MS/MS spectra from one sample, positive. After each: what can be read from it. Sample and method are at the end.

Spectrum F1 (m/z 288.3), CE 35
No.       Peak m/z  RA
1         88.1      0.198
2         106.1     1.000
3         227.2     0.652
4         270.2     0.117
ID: Best ion formula, uncertain: C16H34NO3+. Eluted at 37.7 min.
Chance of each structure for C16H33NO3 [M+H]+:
0.26 Lauryl diethanolamide, CCCCCCCCCCCC(=O)N(CCO)CCO
0.74 something else

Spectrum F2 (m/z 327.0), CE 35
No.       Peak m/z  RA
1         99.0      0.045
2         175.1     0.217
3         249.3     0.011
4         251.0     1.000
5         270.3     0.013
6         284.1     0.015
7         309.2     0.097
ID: Likely inorganic or metal-containing ion. This scan alone may not settle the call. Eluted at 36.5 min.

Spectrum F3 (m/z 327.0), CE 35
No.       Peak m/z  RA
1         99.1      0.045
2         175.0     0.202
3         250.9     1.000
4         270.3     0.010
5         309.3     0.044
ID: Likely inorganic or metal-containing ion. This scan alone may not settle the call. Eluted at 36.5 min.

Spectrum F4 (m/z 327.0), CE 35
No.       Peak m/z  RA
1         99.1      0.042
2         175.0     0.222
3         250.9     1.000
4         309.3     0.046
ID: Likely inorganic or metal-containing ion. This scan alone may not settle the call. Eluted at 36.4 min.

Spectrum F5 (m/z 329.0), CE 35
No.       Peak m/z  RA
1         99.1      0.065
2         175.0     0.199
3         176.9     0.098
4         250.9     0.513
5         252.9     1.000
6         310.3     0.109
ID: Likely inorganic or metal-containing ion. Eluted at 36.5 min.

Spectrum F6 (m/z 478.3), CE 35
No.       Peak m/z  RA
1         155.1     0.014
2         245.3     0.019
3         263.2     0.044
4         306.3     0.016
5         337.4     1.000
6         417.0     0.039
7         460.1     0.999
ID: Best ion formula, uncertain: C23H45NO7P+. This scan alone may not settle the call. Eluted at 37.9 min.

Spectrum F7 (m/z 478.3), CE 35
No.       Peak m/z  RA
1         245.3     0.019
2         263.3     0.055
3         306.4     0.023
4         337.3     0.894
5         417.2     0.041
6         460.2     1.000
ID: Best ion formula, uncertain: C23H45NO7P+. This scan alone may not settle the call. Eluted at 37.8 min.

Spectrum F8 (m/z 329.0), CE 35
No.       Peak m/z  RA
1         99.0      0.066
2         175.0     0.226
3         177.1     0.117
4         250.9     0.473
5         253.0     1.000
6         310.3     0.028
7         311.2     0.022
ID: Likely inorganic or metal-containing ion. Eluted at 36.4 min.

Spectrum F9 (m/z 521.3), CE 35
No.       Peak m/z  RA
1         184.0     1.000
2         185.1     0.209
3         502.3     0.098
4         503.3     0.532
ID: Best ion formula, uncertain: C26H51NO7P+. What was isolated is the M+1 isotope of that ion. Eluted at 38.7 min.

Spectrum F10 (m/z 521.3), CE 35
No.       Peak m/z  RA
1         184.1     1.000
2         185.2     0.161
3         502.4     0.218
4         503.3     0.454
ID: Tentatively the lipid LPC 18:2 (C26H50NO7P, [M+H]+). What was isolated is the M+1 isotope of that ion. Eluted at 38.7 min.

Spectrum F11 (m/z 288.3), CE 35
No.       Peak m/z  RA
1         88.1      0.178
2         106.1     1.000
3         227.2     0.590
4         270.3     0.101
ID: Best ion formula, uncertain: C16H34NO3+. This scan alone may not settle the call. Eluted at 37.7 min.

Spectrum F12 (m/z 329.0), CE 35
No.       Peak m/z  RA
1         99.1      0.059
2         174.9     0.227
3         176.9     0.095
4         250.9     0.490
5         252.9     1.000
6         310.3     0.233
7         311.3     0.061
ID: Likely inorganic or metal-containing ion. Eluted at 36.5 min.

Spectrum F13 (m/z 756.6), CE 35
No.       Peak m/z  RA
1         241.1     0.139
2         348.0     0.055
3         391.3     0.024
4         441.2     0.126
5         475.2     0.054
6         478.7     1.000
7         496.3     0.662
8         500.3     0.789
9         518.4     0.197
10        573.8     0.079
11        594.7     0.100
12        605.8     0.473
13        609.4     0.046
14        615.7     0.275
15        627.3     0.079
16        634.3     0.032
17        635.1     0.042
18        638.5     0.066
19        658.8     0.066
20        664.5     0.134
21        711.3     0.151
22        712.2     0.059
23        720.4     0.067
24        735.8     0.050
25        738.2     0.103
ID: Best ion formula, uncertain: C42H79NO8P+. Eluted at 37.8 min.

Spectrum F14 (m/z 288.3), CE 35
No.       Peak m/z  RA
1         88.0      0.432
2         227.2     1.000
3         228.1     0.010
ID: Best ion formula, uncertain: C16H34NO3+. This scan alone may not settle the call. Eluted at 37.6 min.

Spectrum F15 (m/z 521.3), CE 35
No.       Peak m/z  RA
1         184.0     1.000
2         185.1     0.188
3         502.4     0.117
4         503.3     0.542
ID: Tentatively the lipid LPC 18:2 (C26H50NO7P, [M+H]+). What was isolated is the M+1 isotope of that ion. Eluted at 38.8 min.

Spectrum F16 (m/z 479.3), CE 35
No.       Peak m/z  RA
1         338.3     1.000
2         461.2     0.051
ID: Best ion formula, uncertain: C23H45NO7P+. What was isolated is the M+1 isotope of that ion. Eluted at 37.2 min.

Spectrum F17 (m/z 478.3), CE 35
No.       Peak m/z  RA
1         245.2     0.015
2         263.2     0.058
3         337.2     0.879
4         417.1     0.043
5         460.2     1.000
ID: Best ion formula, uncertain: C23H45NO7P+. This scan alone may not settle the call. Eluted at 37.7 min.

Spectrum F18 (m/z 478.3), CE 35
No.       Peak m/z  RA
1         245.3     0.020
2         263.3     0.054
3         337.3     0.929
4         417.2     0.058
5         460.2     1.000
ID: Best ion formula, uncertain: C23H45NO7P+. This scan alone may not settle the call. Eluted at 37.8 min.

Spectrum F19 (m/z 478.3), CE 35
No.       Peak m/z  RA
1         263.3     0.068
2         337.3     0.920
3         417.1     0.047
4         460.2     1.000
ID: Best ion formula, uncertain: C23H45NO7P+. This scan alone may not settle the call. Eluted at 37.8 min.

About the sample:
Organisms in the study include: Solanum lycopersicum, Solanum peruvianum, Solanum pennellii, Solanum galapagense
MS platform: LTQ-FT (Thermo Fisher Scientific)
Run details: organism: Solanum peruvianum; tissue: fruit; cultivar: LA0372
Title: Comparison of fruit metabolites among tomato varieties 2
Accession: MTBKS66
